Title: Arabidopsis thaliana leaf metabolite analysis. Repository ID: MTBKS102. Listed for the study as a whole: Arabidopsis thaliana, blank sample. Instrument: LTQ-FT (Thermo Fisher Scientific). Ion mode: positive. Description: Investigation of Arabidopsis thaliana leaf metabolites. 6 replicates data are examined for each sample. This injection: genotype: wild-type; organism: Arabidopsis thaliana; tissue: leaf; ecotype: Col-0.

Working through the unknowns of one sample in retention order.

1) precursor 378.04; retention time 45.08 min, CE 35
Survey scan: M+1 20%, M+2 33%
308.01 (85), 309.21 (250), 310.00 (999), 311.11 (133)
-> Reads as inorganic or metal-containing ion. A better scan would help confirm this.

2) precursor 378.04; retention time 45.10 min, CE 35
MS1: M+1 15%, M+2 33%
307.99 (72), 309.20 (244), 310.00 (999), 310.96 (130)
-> Reads as inorganic or metal-containing ion. A better scan would help confirm this.

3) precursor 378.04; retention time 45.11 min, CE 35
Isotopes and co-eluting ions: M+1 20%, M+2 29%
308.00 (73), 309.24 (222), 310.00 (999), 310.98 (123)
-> Reads as inorganic or metal-containing ion. A better scan would help confirm this.

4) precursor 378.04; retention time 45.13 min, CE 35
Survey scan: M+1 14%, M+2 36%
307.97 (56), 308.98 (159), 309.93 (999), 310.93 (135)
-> Reads as inorganic or metal-containing ion.

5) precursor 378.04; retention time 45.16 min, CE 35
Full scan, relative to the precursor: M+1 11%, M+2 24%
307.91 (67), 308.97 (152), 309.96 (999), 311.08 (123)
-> Reads as inorganic or metal-containing ion.

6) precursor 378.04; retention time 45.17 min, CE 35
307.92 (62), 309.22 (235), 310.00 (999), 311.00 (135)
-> Reads as inorganic or metal-containing ion. A better scan would help confirm this.

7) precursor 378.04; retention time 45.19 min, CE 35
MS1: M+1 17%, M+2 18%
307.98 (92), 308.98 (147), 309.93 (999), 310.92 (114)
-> Reads as inorganic or metal-containing ion. A better scan would help confirm this.

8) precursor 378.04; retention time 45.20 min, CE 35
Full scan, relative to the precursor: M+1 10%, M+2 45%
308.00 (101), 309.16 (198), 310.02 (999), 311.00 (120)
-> Reads as inorganic or metal-containing ion. A better scan would help confirm this.

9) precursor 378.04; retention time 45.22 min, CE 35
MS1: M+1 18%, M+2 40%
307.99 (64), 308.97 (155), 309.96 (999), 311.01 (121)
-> Reads as inorganic or metal-containing ion.

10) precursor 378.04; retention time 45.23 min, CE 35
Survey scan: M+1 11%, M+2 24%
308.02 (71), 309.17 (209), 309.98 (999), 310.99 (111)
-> Reads as inorganic or metal-containing ion. A better scan would help confirm this.

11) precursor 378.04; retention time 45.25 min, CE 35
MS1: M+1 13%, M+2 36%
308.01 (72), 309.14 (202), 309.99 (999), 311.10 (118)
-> Reads as inorganic or metal-containing ion. A better scan would help confirm this.

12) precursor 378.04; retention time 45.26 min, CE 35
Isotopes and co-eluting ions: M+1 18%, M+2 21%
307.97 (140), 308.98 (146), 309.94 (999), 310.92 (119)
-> Reads as inorganic or metal-containing ion. A better scan would help confirm this.

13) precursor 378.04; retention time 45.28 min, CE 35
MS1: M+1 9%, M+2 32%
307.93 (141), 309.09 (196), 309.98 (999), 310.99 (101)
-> Reads as inorganic or metal-containing ion.

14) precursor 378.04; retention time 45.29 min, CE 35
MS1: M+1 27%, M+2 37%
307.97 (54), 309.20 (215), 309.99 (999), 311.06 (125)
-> Reads as inorganic or metal-containing ion. A better scan would help confirm this.

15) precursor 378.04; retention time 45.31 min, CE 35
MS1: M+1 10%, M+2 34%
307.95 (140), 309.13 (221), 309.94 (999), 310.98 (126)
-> Reads as inorganic or metal-containing ion.
